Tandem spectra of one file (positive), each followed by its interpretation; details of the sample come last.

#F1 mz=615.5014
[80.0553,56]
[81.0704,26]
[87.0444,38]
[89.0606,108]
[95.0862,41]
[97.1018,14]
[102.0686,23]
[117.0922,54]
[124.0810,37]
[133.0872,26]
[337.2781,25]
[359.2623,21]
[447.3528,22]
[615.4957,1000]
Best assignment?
Tentative composition C39H67O5+. This scan alone may not settle the call. It comes off at 6.9 min.

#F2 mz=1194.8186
[107.0492,214] = C7H7O+ hydroxybenzyl
[149.0599,117] = C9H9O2+
[163.1118,423] = C11H15O+
[205.1224,132] = C13H17O2+
[219.1745,1000] = C15H23O+ from *Cc1cc(C(C)(C)C)c(O)c(C(C)(C)C)c1
[220.1777,136]
[563.2277,622]
[564.2313,214]
[619.2903,270]
[620.2928,110]
[675.3528,249] = C40H51O9+
[729.2903,193] = C41H45O12+
[731.4148,193] = C44H59O9+
[732.4200,111]
Which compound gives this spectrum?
Likely Antioxidant 1010, CC(C)(C)c1cc(CCC(=O)OCC(COC(=O)CCc2cc(C(C)(C)C)c(O)c(C(C)(C)C)c2)(COC(=O)CCc2cc(C(C)(C)C)c(O)c(C(C)(C)C)c2)COC(=O)CCc2cc(C(C)(C)C)c(O)c(C(C)(C)C)c2)cc(C(C)(C)C)c1O (C73H108O12, [M+NH4]+). It comes off at 6.9 min.
Candidates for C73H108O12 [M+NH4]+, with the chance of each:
- Antioxidant 1010, CC(C)(C)c1cc(CCC(=O)OCC(COC(=O)CCc2cc(C(C)(C)C)c(O)c(C(C)(C)C)c2)(COC(=O)CCc2cc(C(C)(C)C)c(O)c(C(C)(C)C)c2)COC(=O)CCc2cc(C(C)(C)C)c(O)c(C(C)(C)C)c2)cc(C(C)(C)C)c1O (0.83)
- something else (0.17)

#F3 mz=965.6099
[81.0708,91] = C6H9+
[87.0450,102] = C4H7O2+
[89.0598,172]
[97.0293,90] = C5H5O2+
[102.0676,141]
[117.0912,175] = C6H13O2+
[133.0860,142]
[347.1028,86] = C16H21NaO5P+
[405.1359,126]
[521.3098,116]
[683.3616,242]
[684.3693,103]
[685.3775,230]
[965.6143,1000] = C51H91NaO13P+ precursor
Annotation?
Tentative composition C51H91NaO13P+. This scan alone may not settle the call. It comes off at 6.9 min.

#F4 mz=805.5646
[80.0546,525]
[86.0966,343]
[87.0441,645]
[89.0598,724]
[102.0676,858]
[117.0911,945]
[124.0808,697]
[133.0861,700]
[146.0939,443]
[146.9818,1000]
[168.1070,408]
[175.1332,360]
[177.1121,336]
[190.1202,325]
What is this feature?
Low-mass fragments fit 133.0861 C6H13O3+, 117.0911 C6H13O2+, 89.0598 C4H9O2+, 87.0441 C4H7O2+, 86.0966 C5H12N+. Commonly read as 133.0861 (polyethylene glycol unit), 89.0598 (polyethylene glycol unit), 86.0966 (leucine or isoleucine immonium), though other structures fit. It comes off at 7.0 min.

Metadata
Organism: Zea mays
Mass spectrometer: Q-Exactive
Preparation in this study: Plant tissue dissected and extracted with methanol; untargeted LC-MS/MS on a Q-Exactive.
Sample metadata: extract: methanol; treatment: untreated control; material: corn plant tissue
Project: Corn-Bacillus Interaction V
